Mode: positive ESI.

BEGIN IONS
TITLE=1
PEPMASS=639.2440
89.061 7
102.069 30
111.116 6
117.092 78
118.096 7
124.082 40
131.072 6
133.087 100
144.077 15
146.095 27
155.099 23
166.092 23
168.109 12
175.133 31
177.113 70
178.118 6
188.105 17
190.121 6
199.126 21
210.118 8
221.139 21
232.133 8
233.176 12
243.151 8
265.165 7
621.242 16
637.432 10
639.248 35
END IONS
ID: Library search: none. No formula scored well. Fragments with one fitting formula: 89.061 C4H9O2+. Retention 19.3 min.

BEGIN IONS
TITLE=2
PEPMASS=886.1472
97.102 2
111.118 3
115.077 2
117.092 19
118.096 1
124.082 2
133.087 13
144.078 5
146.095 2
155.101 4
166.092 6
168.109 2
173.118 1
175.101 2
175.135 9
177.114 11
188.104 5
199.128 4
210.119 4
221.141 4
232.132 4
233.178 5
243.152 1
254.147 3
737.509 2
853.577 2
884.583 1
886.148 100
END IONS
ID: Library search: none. No formula scored well. Fragments with one fitting formula: 111.118 C8H15+, 97.102 C7H13+. Retention 20.0 min.

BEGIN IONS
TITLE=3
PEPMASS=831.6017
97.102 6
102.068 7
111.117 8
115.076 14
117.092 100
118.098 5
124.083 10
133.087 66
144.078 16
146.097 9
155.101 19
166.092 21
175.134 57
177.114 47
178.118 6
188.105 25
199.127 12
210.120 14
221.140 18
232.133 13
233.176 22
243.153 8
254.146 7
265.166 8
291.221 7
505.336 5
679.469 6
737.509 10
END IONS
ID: Best ion formula, uncertain: C42H87O15+. This scan alone may not settle the call. Retention 20.3 min.
Assigned peaks: m/z 291.221 C15H31O5+ | m/z 265.166 C12H25O6+ | m/z 117.092 C6H13O2+ | m/z 115.076 C6H11O2+ | m/z 111.117 C8H15+ | m/z 97.102 C7H13+
Chance of each structure for C42H86O15 [M+H]+: CC(O)COC(C)COC(C)COC(C)COC(C)COC(C)COC(C)COC(C)COC(C)COC(C)COC(C)COC(C)COC(C)COC(C)CO 11% | other 89%

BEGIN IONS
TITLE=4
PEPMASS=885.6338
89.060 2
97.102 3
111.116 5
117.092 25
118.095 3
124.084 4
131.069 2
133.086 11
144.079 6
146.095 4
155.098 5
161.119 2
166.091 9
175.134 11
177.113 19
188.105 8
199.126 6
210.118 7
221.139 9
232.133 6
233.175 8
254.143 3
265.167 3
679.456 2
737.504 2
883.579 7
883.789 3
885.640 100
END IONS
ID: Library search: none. No formula scored well. Fragments with one fitting formula: 97.102 C7H13+, 89.060 C4H9O2+. Retention 19.5 min.

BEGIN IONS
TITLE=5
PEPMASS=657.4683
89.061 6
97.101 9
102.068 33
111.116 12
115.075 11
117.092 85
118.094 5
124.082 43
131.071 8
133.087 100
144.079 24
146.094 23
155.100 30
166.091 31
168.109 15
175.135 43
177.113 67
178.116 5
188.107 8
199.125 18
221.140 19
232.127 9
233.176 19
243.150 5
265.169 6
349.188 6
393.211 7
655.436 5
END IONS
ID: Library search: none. No formula scored well. Fragments with one fitting formula: 111.116 C8H15+, 97.101 C7H13+, 89.061 C4H9O2+. Retention 19.4 min.

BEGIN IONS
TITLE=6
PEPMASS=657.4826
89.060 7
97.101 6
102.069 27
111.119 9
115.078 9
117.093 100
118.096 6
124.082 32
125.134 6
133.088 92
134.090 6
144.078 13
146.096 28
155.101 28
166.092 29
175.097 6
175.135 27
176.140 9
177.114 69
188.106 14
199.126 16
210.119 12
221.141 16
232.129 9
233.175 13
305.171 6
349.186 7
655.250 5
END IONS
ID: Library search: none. No formula scored well. Fragments with one fitting formula: 125.134 C9H17+, 115.078 C6H11O2+, 111.119 C8H15+, 97.101 C7H13+, 89.060 C4H9O2+. Retention 20.1 min.

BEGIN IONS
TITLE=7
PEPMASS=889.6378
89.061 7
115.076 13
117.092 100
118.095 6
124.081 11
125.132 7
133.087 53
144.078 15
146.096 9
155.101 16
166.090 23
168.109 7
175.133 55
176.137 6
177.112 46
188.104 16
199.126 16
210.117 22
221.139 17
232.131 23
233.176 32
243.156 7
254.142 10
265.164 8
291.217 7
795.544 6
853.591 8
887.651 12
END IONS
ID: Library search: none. No formula scored well. Fragments with one fitting formula: 125.132 C9H17+, 89.061 C4H9O2+. Retention 19.6 min.

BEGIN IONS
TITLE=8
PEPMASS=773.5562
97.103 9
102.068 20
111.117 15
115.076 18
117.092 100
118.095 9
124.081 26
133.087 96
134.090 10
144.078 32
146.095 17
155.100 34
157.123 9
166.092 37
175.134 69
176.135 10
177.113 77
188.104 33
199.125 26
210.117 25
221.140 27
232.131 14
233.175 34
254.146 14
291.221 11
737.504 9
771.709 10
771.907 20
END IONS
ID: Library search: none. No formula scored well. Fragments with one fitting formula: 111.117 C8H15+, 97.103 C7H13+. Retention 20.4 min.

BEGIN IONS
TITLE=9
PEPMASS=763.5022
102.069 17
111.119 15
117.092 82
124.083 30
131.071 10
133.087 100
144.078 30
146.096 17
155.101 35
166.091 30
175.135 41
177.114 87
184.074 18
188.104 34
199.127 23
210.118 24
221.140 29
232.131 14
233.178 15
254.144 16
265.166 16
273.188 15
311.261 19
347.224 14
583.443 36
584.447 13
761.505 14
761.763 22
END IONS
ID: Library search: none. No formula scored well. Losses from the precursor: C6H12O6 to 583.443. Fragments with one fitting formula: 111.119 C8H15+. Retention 19.7 min.

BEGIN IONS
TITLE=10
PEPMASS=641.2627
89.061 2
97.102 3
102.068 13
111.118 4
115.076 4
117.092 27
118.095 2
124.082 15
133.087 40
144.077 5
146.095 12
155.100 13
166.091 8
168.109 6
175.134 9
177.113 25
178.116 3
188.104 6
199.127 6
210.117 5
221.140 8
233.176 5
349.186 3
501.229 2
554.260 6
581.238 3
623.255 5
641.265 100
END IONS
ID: Likely formula C35H36N4O8 ([M+H]+, ion C35H37N4O8+). Retention 19.5 min.
Assigned peaks: m/z 641.265 C35H37N4O8+ (precursor) | m/z 623.255 C35H35N4O7+ (loss of H2O) | m/z 188.104 C7H14N3O3+ | m/z 117.092 C6H13O2+ | m/z 115.076 C6H11O2+ | m/z 111.118 C8H15+ | m/z 102.068 C3H8N3O+ | m/z 97.102 C7H13+

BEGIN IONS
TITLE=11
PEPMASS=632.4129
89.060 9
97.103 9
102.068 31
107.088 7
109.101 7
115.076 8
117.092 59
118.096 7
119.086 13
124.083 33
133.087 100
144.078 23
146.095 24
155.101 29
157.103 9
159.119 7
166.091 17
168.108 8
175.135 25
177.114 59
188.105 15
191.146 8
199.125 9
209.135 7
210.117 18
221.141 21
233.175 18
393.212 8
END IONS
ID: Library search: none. No formula scored well. Fragments with one fitting formula: 157.103 C12H13+, 107.088 C8H11+, 97.103 C7H13+, 89.060 C4H9O2+. Retention 20.0 min.

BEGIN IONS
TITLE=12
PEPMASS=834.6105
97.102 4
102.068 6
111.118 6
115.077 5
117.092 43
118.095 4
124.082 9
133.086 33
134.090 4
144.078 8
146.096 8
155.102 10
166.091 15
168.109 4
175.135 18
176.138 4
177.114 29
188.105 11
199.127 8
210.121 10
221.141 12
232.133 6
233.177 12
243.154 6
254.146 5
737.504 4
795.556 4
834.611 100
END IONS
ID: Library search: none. No formula scored well. Fragments with one fitting formula: 111.118 C8H15+, 97.102 C7H13+. Retention 20.2 min.

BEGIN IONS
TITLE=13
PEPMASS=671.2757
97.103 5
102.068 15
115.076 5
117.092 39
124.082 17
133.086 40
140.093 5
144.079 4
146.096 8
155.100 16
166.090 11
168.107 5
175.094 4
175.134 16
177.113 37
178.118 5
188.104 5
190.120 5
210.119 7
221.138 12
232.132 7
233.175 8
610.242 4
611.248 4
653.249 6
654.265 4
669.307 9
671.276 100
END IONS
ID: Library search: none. No formula scored well. Fragments with one fitting formula: 97.103 C7H13+. Retention 17.2 min.

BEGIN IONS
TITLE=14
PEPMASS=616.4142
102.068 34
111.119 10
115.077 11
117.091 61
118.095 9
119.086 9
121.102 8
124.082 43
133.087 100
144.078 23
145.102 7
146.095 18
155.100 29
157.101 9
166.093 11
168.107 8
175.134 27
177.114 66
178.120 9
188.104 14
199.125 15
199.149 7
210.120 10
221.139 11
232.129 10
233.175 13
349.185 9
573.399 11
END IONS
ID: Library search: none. No formula scored well. Fragments with one fitting formula: 111.119 C8H15+. Retention 20.4 min.

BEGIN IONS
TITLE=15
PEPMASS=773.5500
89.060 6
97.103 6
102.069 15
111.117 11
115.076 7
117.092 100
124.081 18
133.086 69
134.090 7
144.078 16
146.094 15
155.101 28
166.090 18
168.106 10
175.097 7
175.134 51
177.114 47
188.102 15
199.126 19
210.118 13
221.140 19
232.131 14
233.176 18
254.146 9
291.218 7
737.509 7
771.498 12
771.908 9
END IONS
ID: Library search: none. No formula scored well. Fragments with one fitting formula: 111.117 C8H15+, 97.103 C7H13+, 89.060 C4H9O2+. Retention 19.3 min.

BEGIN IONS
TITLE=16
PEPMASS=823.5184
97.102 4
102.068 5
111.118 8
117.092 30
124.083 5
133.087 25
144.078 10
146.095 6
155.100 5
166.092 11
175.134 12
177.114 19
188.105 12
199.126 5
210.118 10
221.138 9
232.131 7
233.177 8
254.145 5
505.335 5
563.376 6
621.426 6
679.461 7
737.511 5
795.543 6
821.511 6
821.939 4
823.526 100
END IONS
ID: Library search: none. No formula scored well. Fragments with one fitting formula: 111.118 C8H15+, 97.102 C7H13+. Retention 20.4 min.

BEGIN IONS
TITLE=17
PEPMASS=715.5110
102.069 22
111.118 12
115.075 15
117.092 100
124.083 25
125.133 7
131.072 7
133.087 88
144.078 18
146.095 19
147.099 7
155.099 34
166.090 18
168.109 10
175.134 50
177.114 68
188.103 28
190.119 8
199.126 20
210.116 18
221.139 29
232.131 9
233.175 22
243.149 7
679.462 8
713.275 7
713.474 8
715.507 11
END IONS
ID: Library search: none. No formula scored well. Fragments with one fitting formula: 125.133 C9H17+, 111.118 C8H15+. Retention 19.3 min.

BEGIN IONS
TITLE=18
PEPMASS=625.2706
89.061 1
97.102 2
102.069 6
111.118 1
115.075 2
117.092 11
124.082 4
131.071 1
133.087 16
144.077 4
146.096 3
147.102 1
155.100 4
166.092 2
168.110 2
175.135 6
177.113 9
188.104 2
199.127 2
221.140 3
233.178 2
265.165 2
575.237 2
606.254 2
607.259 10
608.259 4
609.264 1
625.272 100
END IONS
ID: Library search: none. No formula scored well. Losses from the precursor: H2O to 607.259. Fragments with one fitting formula: 111.118 C8H15+, 97.102 C7H13+, 89.061 C4H9O2+. Retention 19.9 min.

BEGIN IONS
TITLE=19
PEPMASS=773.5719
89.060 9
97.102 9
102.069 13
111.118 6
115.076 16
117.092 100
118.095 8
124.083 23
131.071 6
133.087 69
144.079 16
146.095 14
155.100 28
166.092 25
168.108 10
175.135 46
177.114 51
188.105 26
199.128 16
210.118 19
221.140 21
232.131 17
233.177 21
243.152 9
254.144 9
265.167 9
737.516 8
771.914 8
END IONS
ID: Likely formula C39H80O14 ([M+H]+, ion C39H81O14+). Likely class: Organooxygen compounds. Retention 20.0 min.
Assigned peaks: m/z 265.167 C12H25O6+ | m/z 131.071 C6H11O3+ | m/z 117.092 C6H13O2+ | m/z 115.076 C6H11O2+ | m/z 111.118 C8H15+ | m/z 97.102 C7H13+ | m/z 89.060 C4H9O2+

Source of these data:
Organism: Nostoc calcicola
Instrument: impact
Preparation in this study: Cyanobacterial extracts fractionated by activity-guided chromatography; bioactive fractions analysed by LC-HRMS/MS (Bruker impact QTOF) and GNPS dereplication.
Fraction: BB6
Data set: Fractionation of strain 142 and 5
MassIVE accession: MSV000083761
